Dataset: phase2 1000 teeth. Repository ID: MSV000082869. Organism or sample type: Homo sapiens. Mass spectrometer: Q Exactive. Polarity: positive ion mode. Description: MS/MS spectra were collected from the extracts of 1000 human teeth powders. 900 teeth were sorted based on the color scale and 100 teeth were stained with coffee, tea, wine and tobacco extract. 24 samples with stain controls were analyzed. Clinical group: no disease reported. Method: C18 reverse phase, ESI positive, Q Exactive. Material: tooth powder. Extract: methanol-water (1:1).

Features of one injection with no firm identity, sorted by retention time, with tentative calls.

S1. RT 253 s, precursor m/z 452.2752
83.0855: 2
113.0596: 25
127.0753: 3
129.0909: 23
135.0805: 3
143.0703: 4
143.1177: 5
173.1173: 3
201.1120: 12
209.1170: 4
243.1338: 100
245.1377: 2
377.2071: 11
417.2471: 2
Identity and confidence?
Low-mass fragments fit 129.0909 C7H13O2+, 113.0596 C6H9O2+. Candidate ion formulas, none certain: C23H38N3O6+, score 0.67. The first would be C23H37N3O6 as [M+H]+. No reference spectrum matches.

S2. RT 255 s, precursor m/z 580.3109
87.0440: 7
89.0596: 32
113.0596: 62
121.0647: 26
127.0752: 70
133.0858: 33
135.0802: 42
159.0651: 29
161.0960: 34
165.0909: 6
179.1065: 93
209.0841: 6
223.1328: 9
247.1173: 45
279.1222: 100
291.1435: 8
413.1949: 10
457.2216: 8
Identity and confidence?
Low-mass fragments fit 135.0802 C9H11O+, 133.0858 C6H13O3+, 127.0752 C7H11O2+, 113.0596 C6H9O2+, 89.0596 C4H9O2+. Often a marker: 133.0858 (polyethylene glycol unit), 89.0596 (polyethylene glycol unit); isomers are possible. Candidate ion formulas, none certain: C30H46NO10+, score 0.83. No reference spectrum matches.

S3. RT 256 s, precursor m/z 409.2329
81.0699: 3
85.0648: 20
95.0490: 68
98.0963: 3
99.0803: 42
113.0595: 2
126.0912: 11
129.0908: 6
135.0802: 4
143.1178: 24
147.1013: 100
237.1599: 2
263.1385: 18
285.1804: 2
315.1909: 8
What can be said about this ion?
Likely formula C21H32N2O6 ([M+H]+, ion C21H33N2O6+). This scan alone may not settle the call.

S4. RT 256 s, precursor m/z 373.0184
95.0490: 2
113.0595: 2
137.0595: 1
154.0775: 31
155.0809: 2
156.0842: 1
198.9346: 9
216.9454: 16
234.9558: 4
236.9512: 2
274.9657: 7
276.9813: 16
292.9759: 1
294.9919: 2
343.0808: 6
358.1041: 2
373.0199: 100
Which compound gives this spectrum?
Reads as inorganic or metal-containing ion.

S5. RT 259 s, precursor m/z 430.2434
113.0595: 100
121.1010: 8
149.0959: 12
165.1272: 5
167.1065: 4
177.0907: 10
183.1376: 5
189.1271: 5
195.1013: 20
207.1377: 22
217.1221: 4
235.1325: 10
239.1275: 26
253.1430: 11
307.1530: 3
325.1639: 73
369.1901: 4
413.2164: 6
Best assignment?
Best ion formula, uncertain: C21H36NO8+. This ion alone may not settle the call.

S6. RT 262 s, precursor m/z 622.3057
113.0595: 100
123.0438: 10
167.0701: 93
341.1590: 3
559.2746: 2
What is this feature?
Low-mass fragments fit 123.0438 C7H7O2+, 113.0595 C6H9O2+. Candidate ion formulas, none certain: C28H48NO14+, score 0.81. The first would be C28H44O14 as [M+NH4]+. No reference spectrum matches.

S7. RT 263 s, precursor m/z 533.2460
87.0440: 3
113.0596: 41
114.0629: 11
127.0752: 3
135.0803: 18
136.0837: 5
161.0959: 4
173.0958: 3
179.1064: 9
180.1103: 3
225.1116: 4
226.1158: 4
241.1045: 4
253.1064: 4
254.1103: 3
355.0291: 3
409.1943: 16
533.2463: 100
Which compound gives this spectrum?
Low-mass fragments fit 135.0803 C9H11O+, 127.0752 C7H11O2+, 113.0596 C6H9O2+, 87.0440 C4H7O2+. No confident formula. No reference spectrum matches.

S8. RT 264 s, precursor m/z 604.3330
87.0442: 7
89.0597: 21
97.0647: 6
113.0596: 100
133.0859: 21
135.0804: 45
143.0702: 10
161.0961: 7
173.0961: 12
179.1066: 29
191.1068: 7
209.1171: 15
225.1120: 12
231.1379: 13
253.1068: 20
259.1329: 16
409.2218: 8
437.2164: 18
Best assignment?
Low-mass fragments fit 143.0702 C7H11O3+, 135.0804 C9H11O+, 133.0859 C6H13O3+, 113.0596 C6H9O2+, 89.0597 C4H9O2+. Often a marker: 133.0859 (polyethylene glycol unit), 89.0597 (polyethylene glycol unit); isomers are possible. Candidate ion formulas, none certain: C29H50NO12+, score 0.33. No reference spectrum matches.

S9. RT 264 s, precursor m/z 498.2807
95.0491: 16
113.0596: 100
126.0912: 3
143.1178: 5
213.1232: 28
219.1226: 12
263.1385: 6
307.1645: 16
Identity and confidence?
Low-mass fragments fit 113.0596 C6H9O2+, 95.0491 C6H7O+. Candidate ion formulas, none certain: C24H40N3O8+, score 0.27. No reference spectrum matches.

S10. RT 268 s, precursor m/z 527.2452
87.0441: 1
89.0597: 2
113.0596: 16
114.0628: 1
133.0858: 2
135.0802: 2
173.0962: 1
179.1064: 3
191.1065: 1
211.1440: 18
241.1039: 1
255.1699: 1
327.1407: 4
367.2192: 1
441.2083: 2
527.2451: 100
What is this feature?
Low-mass fragments fit 135.0802 C9H11O+, 133.0858 C6H13O3+, 113.0596 C6H9O2+, 89.0597 C4H9O2+. No confident formula. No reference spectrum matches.

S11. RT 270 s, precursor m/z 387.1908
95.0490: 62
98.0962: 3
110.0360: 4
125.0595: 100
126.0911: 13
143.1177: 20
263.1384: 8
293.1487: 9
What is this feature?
Likely formula C21H26N2O5 ([M+H]+, ion C21H27N2O5+).
Possible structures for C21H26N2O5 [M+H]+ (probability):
- 0.17 COCc1ccc(CN2CCCC(CNC(=O)c3ccc4c(c3)OCO4)C2)o1
- 0.04 CC(=O)Oc1cccc(C(=O)NC2CCN(C(=O)C=C3CCOCC3)CC2)c1
- 0.79 none of these

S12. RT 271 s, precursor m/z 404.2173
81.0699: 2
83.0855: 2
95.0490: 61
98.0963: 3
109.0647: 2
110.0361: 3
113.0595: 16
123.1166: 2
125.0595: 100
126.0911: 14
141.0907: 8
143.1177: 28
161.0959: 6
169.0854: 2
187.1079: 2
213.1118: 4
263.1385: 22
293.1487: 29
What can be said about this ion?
Likely formula C21H29N3O5 ([M+H]+, ion C21H30N3O5+).

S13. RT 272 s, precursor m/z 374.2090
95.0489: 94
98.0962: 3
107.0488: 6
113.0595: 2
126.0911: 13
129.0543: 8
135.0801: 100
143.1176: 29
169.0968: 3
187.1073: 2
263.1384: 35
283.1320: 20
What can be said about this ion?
Low-mass fragments fit 143.1176 C7H15N2O+, 135.0801 C9H11O+, 129.0543 C6H9O3+, 126.0911 C7H12NO+, 95.0489 C6H7O+. No confident formula. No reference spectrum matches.

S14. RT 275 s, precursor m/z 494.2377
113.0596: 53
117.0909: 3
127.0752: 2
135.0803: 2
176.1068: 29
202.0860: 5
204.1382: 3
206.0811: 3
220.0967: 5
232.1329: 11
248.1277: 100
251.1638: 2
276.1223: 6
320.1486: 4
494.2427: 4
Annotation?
Low-mass fragments fit 113.0596 C6H9O2+. Candidate ion formulas, none certain: C25H36NO9+, score 0.81; C26H40NO4S2+, score 0.15. The first would be C25H32O9 as [M+NH4]+. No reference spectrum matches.

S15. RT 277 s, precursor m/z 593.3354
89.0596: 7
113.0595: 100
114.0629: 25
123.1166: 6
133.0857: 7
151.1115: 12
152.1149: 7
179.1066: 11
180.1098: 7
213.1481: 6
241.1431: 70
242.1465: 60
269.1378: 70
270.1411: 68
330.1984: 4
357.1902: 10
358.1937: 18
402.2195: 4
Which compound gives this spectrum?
Low-mass fragments fit 151.1115 C10H15O+, 133.0857 C6H13O3+, 123.1166 C9H15+, 113.0595 C6H9O2+, 89.0596 C4H9O2+. No confident formula. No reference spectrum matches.

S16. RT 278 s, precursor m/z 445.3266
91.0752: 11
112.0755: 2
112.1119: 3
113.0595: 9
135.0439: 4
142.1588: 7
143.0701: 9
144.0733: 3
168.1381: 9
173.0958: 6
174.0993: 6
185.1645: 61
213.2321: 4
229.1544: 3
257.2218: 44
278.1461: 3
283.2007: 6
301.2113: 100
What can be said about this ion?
Best ion formula, uncertain: C23H45N2O6+.

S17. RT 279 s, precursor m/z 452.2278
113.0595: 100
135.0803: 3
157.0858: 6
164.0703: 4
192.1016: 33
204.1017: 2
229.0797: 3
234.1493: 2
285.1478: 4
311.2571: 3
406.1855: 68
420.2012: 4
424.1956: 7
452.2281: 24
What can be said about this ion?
Mass differences fit C2H6O to 406.1855. Low-mass fragments fit 157.0858 C8H13O3+, 113.0595 C6H9O2+. Candidate ion formulas, none certain: C23H34NO8+, score 0.63. The first would be C23H30O8 as [M+NH4]+. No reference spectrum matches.

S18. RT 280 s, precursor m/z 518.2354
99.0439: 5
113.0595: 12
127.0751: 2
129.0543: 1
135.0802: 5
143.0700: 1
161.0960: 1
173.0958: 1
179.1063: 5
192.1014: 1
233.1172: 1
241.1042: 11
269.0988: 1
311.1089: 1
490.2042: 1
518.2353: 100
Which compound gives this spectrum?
Low-mass fragments fit 135.0802 C9H11O+, 129.0543 C6H9O3+, 127.0751 C7H11O2+, 113.0595 C6H9O2+, 99.0439 C5H7O2+. Candidate ion formulas, none certain: C25H37NNaO9+, score 0.52. The first would be C25H37NO9 as [M+Na]+. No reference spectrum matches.

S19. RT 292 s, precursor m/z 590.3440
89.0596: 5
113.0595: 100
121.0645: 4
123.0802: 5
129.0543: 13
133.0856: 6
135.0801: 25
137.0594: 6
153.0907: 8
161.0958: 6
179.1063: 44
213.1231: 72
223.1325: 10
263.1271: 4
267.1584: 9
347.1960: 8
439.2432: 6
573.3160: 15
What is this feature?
Low-mass fragments fit 135.0801 C9H11O+, 133.0856 C6H13O3+, 129.0543 C6H9O3+, 113.0595 C6H9O2+, 89.0596 C4H9O2+. Candidate ion formulas, none certain: C31H48N3O8+, score 0.19. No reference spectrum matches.

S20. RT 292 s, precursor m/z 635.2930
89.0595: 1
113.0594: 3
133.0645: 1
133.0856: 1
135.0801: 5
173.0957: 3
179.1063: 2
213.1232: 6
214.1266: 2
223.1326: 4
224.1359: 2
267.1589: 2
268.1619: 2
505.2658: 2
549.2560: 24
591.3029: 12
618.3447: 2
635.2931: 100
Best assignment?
Mass differences fit CO2 to 591.3029. Low-mass fragments fit 135.0801 C9H11O+, 133.0856 C6H13O3+, 113.0594 C6H9O2+, 89.0595 C4H9O2+. No confident formula. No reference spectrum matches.

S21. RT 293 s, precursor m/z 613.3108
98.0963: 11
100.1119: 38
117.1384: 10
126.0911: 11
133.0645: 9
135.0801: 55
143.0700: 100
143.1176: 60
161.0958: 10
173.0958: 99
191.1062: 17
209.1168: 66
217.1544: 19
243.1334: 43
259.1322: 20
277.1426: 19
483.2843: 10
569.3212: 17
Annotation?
Mass differences fit CO2 to 569.3212. Low-mass fragments fit 143.1176 C7H15N2O+, 143.0700 C7H11O3+, 135.0801 C9H11O+, 126.0911 C7H12NO+, 100.1119 C6H14N+. Candidate ion formulas, none certain: C33H45N2O9+, score 0.56. The first would be C33H44N2O9 as [M+H]+. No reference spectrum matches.

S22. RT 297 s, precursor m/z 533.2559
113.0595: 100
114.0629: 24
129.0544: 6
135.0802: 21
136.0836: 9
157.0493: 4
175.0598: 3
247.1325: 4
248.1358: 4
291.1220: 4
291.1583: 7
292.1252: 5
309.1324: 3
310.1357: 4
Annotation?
Low-mass fragments fit 135.0802 C9H11O+, 129.0544 C6H9O3+, 113.0595 C6H9O2+. No confident formula. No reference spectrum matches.

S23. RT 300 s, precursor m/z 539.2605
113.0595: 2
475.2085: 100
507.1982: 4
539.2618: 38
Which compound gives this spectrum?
Best ion formula, uncertain: C29H40NaO8+.

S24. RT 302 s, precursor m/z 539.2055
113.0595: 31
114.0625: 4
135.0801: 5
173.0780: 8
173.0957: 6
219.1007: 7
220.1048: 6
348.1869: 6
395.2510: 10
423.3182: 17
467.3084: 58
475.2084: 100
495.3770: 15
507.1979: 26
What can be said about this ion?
Low-mass fragments fit 135.0801 C9H11O+, 113.0595 C6H9O2+. No confident formula. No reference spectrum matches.

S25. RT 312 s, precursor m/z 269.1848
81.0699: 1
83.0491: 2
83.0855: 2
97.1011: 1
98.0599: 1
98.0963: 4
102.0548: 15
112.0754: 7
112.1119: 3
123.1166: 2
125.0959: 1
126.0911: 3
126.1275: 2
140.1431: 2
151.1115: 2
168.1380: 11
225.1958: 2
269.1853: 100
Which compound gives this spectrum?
Mass differences fit CO2 to 225.1958, C5H7NO3 to 140.1431. Likely formula C14H24N2O3 ([M+H]+, ion C14H25N2O3+).
